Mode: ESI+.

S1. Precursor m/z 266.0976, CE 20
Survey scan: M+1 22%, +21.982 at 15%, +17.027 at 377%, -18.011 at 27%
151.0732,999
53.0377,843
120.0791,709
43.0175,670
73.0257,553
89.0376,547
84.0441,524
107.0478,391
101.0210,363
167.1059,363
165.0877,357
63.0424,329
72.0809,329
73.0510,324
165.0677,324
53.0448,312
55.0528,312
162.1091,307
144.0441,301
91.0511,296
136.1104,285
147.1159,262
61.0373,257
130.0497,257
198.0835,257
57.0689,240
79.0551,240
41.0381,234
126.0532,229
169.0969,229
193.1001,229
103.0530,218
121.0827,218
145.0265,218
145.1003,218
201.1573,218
Best ion formula, uncertain: C13H16NO5+. A better scan would help confirm this. Retention time: 7.8 min.

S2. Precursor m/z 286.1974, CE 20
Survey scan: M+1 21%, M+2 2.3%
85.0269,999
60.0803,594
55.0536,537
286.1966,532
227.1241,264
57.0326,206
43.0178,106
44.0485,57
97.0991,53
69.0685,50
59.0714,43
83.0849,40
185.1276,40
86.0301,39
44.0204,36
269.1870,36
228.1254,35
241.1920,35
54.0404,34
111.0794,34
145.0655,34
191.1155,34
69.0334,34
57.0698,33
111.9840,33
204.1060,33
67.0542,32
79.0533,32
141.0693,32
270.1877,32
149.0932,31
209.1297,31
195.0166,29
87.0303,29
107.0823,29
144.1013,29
Losses from the precursor: C3H9N to 227.1241. Main product ions: 85.0269 C4H5O2+, 60.0803 C3H10N+, 55.0536 C4H7+. Best ion formula, uncertain: C15H28NO4+. Likely class: Fatty Acyls. Retention time: 7.8 min.

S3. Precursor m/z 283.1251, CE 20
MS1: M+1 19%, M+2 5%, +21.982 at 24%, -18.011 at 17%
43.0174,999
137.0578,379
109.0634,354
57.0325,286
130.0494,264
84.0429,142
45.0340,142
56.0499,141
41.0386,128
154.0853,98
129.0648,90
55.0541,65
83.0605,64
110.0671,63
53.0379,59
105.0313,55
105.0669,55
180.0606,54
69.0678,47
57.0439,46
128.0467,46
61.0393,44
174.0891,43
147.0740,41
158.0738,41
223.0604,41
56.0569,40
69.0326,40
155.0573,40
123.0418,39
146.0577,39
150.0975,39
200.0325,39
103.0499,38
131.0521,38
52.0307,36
Low-mass fragments fit 57.0325 C3H5O+, 56.0499 C3H6N+, 45.0340 C2H5O+, 43.0174 C2H3O+, 41.0386 C3H5+. Candidate ion formulas, none certain: C13H19N2O5+ (94% of fragment height). Retention time: 7.8 min.

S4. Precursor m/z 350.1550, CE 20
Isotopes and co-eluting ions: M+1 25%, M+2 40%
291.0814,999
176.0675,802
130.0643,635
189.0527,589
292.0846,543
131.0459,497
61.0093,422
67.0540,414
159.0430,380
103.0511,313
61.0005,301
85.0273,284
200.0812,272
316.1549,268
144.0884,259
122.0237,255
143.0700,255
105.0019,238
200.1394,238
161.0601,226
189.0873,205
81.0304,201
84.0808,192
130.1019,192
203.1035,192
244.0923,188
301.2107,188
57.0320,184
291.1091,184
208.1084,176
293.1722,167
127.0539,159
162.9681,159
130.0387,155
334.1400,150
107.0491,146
Losses from the precursor: C3H9N to 291.0814. Best ion formula, uncertain: C18H24NO6+. A better scan would help confirm this. Retention time: 7.8 min.

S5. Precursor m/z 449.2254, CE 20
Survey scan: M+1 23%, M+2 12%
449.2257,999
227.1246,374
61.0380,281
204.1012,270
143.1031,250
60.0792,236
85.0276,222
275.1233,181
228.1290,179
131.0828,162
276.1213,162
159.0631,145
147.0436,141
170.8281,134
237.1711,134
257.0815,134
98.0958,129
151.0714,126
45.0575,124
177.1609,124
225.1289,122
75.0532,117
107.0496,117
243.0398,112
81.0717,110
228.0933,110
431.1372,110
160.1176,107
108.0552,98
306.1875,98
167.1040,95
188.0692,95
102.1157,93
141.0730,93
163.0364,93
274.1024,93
Low-mass fragments fit 98.0958 C6H12N+, 75.0532 C2H7N2O+, 60.0792 C3H10N+. Retention time: 7.8 min.

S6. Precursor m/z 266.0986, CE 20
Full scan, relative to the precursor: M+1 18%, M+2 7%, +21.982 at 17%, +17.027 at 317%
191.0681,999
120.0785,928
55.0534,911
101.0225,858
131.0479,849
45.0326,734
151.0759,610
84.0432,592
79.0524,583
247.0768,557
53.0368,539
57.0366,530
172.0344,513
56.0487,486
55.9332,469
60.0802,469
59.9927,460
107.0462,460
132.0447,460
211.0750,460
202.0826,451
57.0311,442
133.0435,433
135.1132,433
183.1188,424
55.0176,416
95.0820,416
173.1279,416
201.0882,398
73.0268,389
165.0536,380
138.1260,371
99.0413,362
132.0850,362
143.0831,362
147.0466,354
Losses from the precursor: CH2O2 + H2O to 202.0826, C2H5NO2 to 191.0681. Best ion formula, uncertain: C13H16NO5+. A better scan would help confirm this. Retention time: 7.8 min.

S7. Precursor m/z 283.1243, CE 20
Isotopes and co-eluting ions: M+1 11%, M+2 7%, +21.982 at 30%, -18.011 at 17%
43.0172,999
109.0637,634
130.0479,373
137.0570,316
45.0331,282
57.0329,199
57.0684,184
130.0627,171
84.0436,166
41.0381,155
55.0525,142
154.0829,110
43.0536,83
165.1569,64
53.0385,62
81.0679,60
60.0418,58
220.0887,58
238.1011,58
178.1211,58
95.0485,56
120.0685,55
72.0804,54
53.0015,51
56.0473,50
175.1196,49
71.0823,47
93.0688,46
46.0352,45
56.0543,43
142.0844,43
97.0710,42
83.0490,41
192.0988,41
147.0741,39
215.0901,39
Losses from the precursor: C5H7NO3 to 154.0829. Low-mass fragments fit 57.0684 C4H9+, 57.0329 C3H5O+, 45.0331 C2H5O+, 43.0172 C2H3O+, 41.0381 C3H5+. Retention time: 7.9 min.

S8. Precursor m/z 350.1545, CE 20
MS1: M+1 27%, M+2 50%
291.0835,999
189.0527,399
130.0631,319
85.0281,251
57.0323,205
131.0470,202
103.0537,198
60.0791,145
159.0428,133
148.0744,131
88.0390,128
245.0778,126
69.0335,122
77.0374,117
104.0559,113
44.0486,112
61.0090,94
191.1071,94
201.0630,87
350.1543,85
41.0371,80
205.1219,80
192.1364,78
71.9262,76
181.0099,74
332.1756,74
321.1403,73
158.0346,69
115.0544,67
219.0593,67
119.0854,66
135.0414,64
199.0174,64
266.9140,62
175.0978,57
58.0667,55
Losses from the precursor: C3H9N to 291.0835. Best ion formula, uncertain: C18H24NO6+. A better scan would help confirm this. Retention time: 7.9 min.

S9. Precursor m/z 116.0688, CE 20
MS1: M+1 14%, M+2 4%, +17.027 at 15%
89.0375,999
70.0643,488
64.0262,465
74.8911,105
Losses from the precursor: CH2O2 to 70.0643. Best ion formula, uncertain: C5H10NO2+. Some main peaks are unassigned, so the spectrum may be mixed. Retention time: 7.9 min.

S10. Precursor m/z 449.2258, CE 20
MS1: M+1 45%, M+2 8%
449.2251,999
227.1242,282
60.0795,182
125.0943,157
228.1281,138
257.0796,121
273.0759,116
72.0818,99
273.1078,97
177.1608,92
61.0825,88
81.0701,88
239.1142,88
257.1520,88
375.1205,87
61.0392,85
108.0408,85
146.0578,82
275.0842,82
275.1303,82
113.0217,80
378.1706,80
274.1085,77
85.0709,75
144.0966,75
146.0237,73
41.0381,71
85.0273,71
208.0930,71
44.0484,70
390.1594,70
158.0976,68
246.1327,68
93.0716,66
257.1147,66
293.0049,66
Low-mass fragments fit 81.0701 C6H9+, 72.0818 C4H10N+, 60.0795 C3H10N+, 44.0484 C2H6N+, 41.0381 C3H5+. Retention time: 7.9 min.

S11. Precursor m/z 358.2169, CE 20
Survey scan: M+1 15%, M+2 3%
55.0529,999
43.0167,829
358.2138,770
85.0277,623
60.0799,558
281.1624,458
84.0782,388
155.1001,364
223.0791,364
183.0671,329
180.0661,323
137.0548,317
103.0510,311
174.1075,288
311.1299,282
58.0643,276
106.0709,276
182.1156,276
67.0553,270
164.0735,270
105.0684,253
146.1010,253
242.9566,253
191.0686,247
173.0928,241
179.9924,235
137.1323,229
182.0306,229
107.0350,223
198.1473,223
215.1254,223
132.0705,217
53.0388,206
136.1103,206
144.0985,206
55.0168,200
Low-mass fragments fit 67.0553 C5H7+, 60.0799 C3H10N+, 58.0643 C3H8N+, 55.0529 C4H7+, 43.0167 C2H3O+. Retention time: 7.9 min.

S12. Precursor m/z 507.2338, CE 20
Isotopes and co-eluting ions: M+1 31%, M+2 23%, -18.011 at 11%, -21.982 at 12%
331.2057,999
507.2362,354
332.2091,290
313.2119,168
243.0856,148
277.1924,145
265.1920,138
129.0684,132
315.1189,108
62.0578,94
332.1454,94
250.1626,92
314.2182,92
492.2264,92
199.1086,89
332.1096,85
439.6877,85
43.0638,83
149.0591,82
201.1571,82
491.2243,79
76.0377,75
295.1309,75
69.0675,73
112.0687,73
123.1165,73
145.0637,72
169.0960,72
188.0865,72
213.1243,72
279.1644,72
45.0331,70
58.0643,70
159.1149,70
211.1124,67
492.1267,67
Losses from the precursor: C6H8O6 to 331.2057. Low-mass fragments fit 76.0377 C2H6NO2+, 62.0578 C2H8NO+, 58.0643 C3H8N+, 45.0331 C2H5O+. Retention time: 7.9 min.

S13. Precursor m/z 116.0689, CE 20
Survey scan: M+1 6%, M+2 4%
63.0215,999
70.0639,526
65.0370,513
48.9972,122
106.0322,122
Losses from the precursor: CH2O2 to 70.0639. Assigned ions: 70.0639 C4H8N+, 63.0215 C5H3+. Best ion formula, uncertain: C5H10NO2+. Retention time: 7.9 min.
Structure candidates for C5H9NO2 [M+H]+, most likely first: 42% Proline, O=C(O)C1CCCN1; 58% none of these

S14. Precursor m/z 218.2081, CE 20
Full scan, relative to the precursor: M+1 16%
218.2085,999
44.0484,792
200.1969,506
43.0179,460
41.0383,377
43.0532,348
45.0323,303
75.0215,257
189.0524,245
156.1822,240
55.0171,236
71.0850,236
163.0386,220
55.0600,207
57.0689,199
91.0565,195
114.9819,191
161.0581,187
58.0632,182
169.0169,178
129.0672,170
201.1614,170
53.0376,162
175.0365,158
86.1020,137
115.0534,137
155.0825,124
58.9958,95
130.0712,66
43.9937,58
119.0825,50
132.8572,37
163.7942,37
Losses from the precursor: H2O to 200.1969. Ion formula C12H28NO2+; adduct and structure open. A better scan would help confirm this. Retention time: 7.9 min.

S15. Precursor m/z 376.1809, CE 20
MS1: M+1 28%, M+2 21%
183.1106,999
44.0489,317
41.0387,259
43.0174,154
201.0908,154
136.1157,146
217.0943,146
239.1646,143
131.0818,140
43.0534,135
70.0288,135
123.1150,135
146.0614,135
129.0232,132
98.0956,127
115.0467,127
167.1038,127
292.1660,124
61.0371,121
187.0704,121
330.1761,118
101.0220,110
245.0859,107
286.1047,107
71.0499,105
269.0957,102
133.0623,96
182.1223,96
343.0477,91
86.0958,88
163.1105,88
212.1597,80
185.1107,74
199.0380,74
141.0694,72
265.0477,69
Losses from the precursor: CH2O2 to 330.1761. Best ion formula, uncertain: C19H26N3O5+. A better scan would help confirm this. Retention time: 7.9 min.

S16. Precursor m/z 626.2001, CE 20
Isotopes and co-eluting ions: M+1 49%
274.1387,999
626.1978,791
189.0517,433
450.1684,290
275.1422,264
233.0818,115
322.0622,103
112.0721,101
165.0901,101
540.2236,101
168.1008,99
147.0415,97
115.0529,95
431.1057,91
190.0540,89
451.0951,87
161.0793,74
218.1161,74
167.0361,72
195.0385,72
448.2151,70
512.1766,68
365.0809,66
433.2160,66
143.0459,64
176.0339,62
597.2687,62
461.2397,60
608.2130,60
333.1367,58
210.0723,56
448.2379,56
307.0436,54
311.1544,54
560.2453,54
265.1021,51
Losses from the precursor: C6H8O6 to 450.1684. Best ion formula, uncertain: C28H36NO15+. A better scan would help confirm this. Retention time: 7.9 min.

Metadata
Organism or sample type: Homo sapiens
MS platform: Bruker TIMS tof MS
Study design: Evaluates filter aided sample preparation (FASP) as a way to isolate both protein and metabolite fractions from one urine sample. Metabolite profiles of FASP filtrate and FASP residue (concentrate) are compared with untreated raw urine by LC-MS.
Material: urine
Extract: untreated raw urine
Run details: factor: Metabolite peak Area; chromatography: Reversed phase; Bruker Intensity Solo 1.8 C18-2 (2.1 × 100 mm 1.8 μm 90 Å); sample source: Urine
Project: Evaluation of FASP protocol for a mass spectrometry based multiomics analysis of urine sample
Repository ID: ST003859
